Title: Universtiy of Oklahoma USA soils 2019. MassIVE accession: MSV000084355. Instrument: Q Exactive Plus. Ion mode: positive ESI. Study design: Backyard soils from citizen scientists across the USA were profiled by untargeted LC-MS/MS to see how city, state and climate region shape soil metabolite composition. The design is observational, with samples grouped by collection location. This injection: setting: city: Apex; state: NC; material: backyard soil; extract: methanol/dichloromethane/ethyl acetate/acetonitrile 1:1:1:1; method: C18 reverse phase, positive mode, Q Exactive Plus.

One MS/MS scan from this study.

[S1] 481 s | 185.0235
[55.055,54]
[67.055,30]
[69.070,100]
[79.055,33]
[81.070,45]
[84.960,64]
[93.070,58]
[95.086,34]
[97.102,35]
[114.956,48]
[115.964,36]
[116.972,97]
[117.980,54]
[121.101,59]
Reads as inorganic or metal-containing ion. A better scan would help confirm this. (p = 0.78)
